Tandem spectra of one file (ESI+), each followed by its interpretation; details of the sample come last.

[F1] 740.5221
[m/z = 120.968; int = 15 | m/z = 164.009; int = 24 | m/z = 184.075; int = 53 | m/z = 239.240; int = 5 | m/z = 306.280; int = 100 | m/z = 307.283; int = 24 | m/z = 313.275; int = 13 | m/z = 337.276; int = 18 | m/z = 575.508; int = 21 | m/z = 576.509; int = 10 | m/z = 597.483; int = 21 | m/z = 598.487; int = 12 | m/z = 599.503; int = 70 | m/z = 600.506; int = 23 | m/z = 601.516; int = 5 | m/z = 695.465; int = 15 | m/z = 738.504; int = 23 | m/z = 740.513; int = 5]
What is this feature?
Composition C41H75NO8P+; not identified further. A better scan would help confirm this. RT = 560 s

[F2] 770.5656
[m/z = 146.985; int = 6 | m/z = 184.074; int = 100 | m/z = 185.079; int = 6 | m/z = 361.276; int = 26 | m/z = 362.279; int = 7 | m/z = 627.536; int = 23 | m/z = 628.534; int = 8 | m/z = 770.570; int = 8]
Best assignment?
Ion C43H81NO8P+, likely [M+H]+ of C43H80NO8P; structure open. RT = 612 s

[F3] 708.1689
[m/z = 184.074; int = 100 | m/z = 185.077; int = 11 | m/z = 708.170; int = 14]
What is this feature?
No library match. Tentative formulas, best first: C33H30N3O15+, score 0.12. RT = 603 s

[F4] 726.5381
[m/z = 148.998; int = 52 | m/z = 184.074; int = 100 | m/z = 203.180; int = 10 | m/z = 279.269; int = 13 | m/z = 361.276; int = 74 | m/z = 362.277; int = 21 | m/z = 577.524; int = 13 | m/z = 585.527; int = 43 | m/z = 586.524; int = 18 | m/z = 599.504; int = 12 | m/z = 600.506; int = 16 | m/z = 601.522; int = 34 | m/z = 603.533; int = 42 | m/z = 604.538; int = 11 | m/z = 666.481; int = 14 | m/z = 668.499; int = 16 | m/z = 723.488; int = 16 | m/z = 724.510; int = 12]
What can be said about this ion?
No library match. No formula scored well. RT = 606 s

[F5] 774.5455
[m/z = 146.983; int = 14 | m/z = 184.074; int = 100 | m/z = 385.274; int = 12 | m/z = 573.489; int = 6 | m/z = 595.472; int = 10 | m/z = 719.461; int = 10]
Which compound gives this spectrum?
Ion formula probably C45H77NO7P+. Likely class: Glycerophospholipids. A better scan would help confirm this. RT = 557 s

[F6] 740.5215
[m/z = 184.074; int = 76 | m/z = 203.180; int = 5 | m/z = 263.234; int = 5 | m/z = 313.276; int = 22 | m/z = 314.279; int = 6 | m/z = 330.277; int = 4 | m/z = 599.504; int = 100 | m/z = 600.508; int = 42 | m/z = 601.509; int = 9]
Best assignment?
Composition C41H75NO8P+; not identified further. Likely class: Glycerophospholipids. RT = 536 s

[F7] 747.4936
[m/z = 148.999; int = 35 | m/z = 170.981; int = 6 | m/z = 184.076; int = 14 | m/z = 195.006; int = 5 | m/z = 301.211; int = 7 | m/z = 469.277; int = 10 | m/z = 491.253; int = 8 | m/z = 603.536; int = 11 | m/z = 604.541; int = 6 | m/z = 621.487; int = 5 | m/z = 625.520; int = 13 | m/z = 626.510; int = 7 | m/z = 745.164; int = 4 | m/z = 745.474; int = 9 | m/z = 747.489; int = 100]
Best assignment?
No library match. Tentative formulas, best first: C38H72N2O10P+, score 0.18. RT = 682 s

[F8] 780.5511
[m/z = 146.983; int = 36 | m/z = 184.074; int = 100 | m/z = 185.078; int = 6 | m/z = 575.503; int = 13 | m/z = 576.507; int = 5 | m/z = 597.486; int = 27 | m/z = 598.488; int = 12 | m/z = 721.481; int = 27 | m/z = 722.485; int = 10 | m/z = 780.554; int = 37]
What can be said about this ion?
Ion formula probably C42H80NNaO8P+. Likely class: Glycerophospholipids. RT = 676 s

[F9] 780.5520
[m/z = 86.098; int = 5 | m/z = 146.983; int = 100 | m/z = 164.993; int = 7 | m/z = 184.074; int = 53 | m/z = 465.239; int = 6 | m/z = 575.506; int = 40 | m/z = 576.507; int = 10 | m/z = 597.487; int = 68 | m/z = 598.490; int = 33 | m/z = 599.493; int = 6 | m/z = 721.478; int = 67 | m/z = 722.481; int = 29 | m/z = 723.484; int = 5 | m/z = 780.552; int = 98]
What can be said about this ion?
Ion C42H80NNaO8P+, likely [M+Na]+ of C42H80NO8P; structure open. Likely class: Glycerophospholipids. RT = 689 s

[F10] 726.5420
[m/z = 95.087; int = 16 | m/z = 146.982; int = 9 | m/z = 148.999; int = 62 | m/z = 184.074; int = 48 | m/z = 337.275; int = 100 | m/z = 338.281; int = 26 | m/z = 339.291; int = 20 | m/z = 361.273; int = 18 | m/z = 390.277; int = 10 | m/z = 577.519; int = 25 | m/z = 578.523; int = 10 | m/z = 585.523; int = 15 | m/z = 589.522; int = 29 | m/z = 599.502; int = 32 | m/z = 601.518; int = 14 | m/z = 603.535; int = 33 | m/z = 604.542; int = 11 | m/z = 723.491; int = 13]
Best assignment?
Ion formula probably C41H77NO7P+. Likely class: Glycerophospholipids. RT = 624 s

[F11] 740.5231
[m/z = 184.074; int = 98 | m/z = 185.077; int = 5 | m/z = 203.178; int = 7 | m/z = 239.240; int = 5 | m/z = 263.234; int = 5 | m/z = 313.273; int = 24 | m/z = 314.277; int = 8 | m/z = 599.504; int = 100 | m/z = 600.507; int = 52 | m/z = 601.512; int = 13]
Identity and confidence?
Composition C41H75NO8P+; not identified further. Likely class: Glycerophospholipids. RT = 539 s

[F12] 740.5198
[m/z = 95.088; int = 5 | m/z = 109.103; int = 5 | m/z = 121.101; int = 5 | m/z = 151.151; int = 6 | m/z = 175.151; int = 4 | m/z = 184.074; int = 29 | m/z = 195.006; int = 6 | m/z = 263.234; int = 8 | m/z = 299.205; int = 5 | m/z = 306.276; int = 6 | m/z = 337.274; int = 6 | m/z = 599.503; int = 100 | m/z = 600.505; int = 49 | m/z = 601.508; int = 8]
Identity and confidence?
Composition C41H75NO8P+; not identified further. RT = 510 s

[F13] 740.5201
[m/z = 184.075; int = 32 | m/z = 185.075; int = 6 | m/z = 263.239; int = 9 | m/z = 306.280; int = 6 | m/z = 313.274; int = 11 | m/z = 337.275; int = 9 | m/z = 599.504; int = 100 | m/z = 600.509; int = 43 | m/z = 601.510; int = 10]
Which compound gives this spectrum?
Composition C41H75NO8P+; not identified further. RT = 511 s

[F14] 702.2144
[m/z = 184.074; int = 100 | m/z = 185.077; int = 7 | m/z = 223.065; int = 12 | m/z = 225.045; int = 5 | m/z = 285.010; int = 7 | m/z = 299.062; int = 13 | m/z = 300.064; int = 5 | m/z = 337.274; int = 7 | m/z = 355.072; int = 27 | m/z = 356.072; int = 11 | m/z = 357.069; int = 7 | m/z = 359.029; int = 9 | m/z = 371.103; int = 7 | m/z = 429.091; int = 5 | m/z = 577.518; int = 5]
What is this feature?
Likely siloxane background ion. RT = 602 s

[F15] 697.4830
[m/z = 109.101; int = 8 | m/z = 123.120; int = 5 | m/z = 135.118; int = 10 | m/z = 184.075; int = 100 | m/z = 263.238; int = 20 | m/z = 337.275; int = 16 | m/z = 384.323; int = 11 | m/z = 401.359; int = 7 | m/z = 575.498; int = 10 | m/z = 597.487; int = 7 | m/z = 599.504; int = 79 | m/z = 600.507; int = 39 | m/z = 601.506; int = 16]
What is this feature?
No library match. No formula scored well. Small ions: 135.118 C10H15+, 109.101 C8H13+. RT = 577 s

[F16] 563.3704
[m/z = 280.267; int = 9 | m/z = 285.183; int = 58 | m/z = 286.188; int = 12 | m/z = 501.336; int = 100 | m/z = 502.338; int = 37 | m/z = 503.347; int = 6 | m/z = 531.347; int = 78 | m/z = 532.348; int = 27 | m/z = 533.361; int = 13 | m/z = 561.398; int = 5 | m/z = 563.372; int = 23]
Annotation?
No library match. No formula scored well. Losses from the precursor: CH2O to 533.361, CH4O to 531.347. RT = 601 s

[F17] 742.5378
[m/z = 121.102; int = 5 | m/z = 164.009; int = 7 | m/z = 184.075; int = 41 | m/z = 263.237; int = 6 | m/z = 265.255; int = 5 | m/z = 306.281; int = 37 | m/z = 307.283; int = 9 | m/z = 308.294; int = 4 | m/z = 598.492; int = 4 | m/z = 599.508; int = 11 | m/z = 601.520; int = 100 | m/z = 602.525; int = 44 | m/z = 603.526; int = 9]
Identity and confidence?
Composition C41H77NO8P+; not identified further. Likely class: Glycerophospholipids. RT = 576 s

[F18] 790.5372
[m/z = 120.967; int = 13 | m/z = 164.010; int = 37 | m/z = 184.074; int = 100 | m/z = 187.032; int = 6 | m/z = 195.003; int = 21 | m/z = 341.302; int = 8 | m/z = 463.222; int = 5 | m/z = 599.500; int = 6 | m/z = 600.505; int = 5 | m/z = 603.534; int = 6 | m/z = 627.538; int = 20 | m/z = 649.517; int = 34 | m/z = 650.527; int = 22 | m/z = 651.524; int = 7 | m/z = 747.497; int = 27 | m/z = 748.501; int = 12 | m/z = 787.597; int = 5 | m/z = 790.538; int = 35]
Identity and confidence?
Ion formula probably C45H77NO8P+. Likely class: Glycerophospholipids. RT = 662 s

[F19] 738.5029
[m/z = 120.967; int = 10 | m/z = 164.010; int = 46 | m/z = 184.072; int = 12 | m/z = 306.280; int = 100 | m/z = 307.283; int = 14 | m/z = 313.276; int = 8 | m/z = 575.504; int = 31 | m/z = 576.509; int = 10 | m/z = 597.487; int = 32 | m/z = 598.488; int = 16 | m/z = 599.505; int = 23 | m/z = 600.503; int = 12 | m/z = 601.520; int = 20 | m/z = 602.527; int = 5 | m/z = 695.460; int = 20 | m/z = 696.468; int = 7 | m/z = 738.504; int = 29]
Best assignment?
Ion formula probably C39H74NNaO8P+. RT = 565 s

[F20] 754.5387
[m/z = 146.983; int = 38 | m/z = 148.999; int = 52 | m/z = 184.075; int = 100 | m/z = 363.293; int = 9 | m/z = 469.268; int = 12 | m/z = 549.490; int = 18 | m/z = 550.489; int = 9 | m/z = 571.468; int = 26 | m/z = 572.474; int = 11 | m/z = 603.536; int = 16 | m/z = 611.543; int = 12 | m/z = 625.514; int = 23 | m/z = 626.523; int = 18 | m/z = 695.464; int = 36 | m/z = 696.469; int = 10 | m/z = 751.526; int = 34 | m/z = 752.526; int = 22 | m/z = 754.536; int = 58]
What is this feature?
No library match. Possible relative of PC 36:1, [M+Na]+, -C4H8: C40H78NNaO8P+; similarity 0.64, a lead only. Tentative formulas, best first: C40H78NNaO8P+, score 0.16. RT = 639 s

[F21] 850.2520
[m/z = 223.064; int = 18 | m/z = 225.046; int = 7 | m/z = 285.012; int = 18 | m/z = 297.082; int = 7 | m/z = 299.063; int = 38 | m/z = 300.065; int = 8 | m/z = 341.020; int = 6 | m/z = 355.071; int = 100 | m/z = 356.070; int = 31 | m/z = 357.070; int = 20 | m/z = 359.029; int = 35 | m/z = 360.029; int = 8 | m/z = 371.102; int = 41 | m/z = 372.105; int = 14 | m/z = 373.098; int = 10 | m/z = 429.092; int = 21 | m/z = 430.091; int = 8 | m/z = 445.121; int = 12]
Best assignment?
Likely siloxane background ion. RT = 655 s

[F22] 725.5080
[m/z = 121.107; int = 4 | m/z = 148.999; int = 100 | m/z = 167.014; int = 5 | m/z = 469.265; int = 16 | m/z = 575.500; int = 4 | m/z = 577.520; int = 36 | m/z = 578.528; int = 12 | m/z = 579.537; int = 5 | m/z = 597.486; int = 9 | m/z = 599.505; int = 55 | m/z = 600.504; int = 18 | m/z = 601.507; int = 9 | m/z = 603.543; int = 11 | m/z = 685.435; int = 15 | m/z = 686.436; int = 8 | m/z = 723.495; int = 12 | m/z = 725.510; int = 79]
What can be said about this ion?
Ion C39H75NaO8P+, likely [M+Na]+ of C39H75O8P; structure open. Likely class: Glycerophospholipids. RT = 677 s.
Structure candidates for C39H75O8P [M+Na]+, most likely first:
  1-palmitoyl-2-oleoyl-glycero-3-phosphoethanol, CCCCCCCCC=CCCCCCCCC(=O)OC(COC(=O)CCCCCCCCCCCCCCC)COP(=O)(O)OCC (30%)
  CCCCCCCCC=CCCCCCCCC(=O)OCC(COP(=O)(O)OCC)OC(=O)CCCCCCCCCCCCCCC (11%)
  something else (59%)

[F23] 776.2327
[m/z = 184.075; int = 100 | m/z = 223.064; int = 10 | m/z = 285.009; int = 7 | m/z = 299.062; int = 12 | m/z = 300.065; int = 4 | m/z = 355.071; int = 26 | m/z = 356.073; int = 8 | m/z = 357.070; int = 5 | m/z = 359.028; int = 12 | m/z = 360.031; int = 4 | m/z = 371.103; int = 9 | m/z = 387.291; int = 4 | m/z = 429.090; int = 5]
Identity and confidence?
Likely siloxane background ion. A better scan would help confirm this. RT = 630 s

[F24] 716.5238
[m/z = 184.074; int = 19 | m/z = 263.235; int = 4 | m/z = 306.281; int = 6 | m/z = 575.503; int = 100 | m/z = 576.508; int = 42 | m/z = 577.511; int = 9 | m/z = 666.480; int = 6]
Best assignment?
Composition C39H75NO8P+; not identified further. RT = 557 s

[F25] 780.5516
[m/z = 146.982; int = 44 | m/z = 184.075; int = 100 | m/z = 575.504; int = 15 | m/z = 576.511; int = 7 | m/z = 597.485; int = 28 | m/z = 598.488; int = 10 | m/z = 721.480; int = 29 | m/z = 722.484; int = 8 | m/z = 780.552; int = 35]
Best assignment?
Ion formula probably C42H80NNaO8P+. Likely class: Glycerophospholipids. RT = 678 s

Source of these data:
Source given for the study: food metagenome
MS platform: maXis
Preparation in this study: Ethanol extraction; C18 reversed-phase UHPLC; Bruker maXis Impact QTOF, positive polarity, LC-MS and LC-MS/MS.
Method: C18 RP-UHPLC, maXis Impact, positive mode
Extract: ethanol
Setting: New York food
Material: food
Project: UrbanizationGradient Foods
Keywords: food, amazon
